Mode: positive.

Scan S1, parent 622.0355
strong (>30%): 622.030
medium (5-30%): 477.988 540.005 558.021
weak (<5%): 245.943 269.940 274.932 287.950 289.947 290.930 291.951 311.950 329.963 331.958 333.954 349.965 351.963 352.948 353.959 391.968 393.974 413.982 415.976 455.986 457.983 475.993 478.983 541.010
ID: Likely inorganic or metal-containing ion. A better scan would help confirm this. Retention time: 273 s.

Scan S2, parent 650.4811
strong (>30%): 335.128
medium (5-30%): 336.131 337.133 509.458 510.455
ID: Tentative composition C34H69NO8P+. Likely class: Glycerophospholipids. Retention time: 447 s.
Annotated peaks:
m/z 510.455 C31H60NO4+
m/z 509.458 C32H61O4+

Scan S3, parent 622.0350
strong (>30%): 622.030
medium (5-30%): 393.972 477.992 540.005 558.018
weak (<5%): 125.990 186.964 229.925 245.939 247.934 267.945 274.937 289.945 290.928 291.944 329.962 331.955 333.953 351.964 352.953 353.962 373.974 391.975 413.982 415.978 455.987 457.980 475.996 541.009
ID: Likely inorganic or metal-containing ion. A better scan would help confirm this. Retention time: 314 s.

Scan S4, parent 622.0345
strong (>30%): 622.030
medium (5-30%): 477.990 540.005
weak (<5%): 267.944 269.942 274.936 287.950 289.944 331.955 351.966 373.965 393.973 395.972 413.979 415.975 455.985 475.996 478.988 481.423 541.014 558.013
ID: Likely inorganic or metal-containing ion. A better scan would help confirm this. Retention time: 570 s.

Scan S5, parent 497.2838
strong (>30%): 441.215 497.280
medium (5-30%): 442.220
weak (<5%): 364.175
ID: [M+Na]+ of C28H43O4P; best candidate, uncertain: bis(2,4-ditert-butylphenyl) hydrogen phosphate, CC(C)(C)c1ccc(OP(=O)(O)Oc2ccc(C(C)(C)C)cc2C(C)(C)C)c(C(C)(C)C)c1. Likely class: Organic phosphoric acids and derivatives. Another ion of the same compound would help confirm this. Retention time: 533 s.
Annotated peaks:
m/z 497.280 C28H43NaO4P+ (precursor)
m/z 441.215 C24H35NaO4P+ (loss of C4H8)

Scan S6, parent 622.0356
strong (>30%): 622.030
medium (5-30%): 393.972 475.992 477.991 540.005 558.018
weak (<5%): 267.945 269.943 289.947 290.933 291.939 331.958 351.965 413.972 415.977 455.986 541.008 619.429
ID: Likely inorganic or metal-containing ion. A better scan would help confirm this. Retention time: 495 s.

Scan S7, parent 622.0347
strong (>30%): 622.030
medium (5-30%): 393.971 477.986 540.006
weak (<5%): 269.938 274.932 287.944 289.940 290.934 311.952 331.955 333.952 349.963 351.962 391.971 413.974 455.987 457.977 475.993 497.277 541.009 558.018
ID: Likely inorganic or metal-containing ion. A better scan would help confirm this. Retention time: 532 s.

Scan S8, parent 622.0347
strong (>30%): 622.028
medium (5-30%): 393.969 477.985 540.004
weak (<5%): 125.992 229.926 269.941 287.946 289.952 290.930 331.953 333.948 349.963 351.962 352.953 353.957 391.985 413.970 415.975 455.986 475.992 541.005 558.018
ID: Likely inorganic or metal-containing ion. A better scan would help confirm this. Retention time: 426 s.

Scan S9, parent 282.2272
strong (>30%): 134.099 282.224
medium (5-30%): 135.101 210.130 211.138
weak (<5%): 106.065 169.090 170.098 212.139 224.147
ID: Tentative composition C17H32NS+. Retention time: 556 s.
Annotated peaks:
m/z 282.224 C17H32NS+ (precursor)
m/z 210.130 C12H20NS+ (loss of C5H12)
m/z 106.065 C7H8N+

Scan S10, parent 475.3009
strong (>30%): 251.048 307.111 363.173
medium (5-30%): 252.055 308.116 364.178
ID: Likely formula C28H43O4P ([M+H]+, ion C28H44O4P+). Likely class: Organic phosphoric acids and derivatives. Retention time: 535 s.
Ranked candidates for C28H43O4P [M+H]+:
bis(2,4-ditert-butylphenyl) hydrogen phosphate, CC(C)(C)c1ccc(OP(=O)(O)Oc2ccc(C(C)(C)C)cc2C(C)(C)C)c(C(C)(C)C)c1, p=30%
bis(2,6-ditert-butylphenyl) hydrogen phosphate, CC(C)(C)c1cccc(C(C)(C)C)c1OP(=O)(O)Oc1c(C(C)(C)C)cccc1C(C)(C)C, p=7%
CC(C)(C)CC(C)(C)c1ccc(OP(=O)(O)Oc2ccc(C(C)(C)CC(C)(C)C)cc2)cc1, p=4%
bis(3,5-ditert-butylphenyl) hydrogen phosphate, CC(C)(C)c1cc(OP(=O)(O)Oc2cc(C(C)(C)C)cc(C(C)(C)C)c2)cc(C(C)(C)C)c1, p=3%
not listed, p=56%
Annotated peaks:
m/z 363.173 C20H28O4P+
m/z 307.111 C16H20O4P+

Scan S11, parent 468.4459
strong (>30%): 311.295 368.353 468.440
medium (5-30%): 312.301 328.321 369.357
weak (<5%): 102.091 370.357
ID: Tentatively CCCCCCCCCCCCCCCCCC(=O)OCCN1C(C)(C)CC(O)CC1(C)C or a related isomer (C29H57NO3, [M+H]+). Likely class: Fatty Acyls. Retention time: 536 s.
Ranked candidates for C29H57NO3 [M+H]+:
CCCCCCCCCCCCCCCCCC(=O)OCCN1C(C)(C)CC(O)CC1(C)C, p=63%
not listed, p=37%
Annotated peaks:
m/z 468.440 C29H58NO3+ (precursor)
m/z 368.353 C23H46NO2+
m/z 328.321 C20H42NO2+
m/z 311.295 C20H39O2+
m/z 102.091 C5H12NO+

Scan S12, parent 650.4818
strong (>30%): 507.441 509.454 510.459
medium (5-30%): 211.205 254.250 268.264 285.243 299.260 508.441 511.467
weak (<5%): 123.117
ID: Tentative composition C34H69NO8P+. A better scan would help confirm this. Retention time: 598 s.
Annotated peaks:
m/z 508.441 C31H58NO4+
m/z 299.260 C18H35O3+
m/z 285.243 C17H33O3+
m/z 268.264 C17H34NO+
m/z 254.250 C16H32NO+
m/z 211.205 C14H27O+
m/z 123.117 C9H15+

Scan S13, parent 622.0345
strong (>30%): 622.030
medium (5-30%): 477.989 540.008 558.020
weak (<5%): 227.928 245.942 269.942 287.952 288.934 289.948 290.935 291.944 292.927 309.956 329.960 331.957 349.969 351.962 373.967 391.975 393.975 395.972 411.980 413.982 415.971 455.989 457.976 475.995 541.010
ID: Likely inorganic or metal-containing ion. A better scan would help confirm this. Retention time: 355 s.

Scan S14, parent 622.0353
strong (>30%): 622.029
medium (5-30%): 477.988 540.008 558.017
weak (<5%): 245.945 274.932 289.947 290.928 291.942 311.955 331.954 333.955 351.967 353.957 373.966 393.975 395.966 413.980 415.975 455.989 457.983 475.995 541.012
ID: Likely inorganic or metal-containing ion. A better scan would help confirm this. Retention time: 385 s.

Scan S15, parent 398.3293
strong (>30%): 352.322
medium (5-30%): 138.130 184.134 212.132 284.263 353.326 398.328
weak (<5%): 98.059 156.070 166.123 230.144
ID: Tentative composition C23H44NO4+. Retention time: 438 s.
Annotated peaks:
m/z 398.328 C23H44NO4+ (precursor)
m/z 352.322 C22H42NO2+ (loss of CH2O2)
m/z 284.263 C17H34NO2+
m/z 212.132 C11H18NO3+
m/z 184.134 C10H18NO2+
m/z 138.130 C9H16N+

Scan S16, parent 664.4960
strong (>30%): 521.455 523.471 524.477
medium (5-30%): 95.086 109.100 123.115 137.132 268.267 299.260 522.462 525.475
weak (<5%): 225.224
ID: Likely formula C35H70NO8P ([M+H]+, ion C35H71NO8P+). A better scan would help confirm this. Retention time: 516 s.
Annotated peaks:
m/z 523.471 C33H63O4+
m/z 522.462 C29H65NO4P+
m/z 299.260 C18H35O3+
m/z 268.267 C17H34NO+
m/z 225.224 C15H29O+
m/z 137.132 C10H17+
m/z 109.100 C8H13+
m/z 95.086 C7H11+

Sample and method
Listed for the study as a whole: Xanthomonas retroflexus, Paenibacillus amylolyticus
MS platform: microTOF LC
Extract: pooled methanol, butanol and ethyl acetate
Medium: 50% tryptic soy agar
Time: 24 h
Dataset: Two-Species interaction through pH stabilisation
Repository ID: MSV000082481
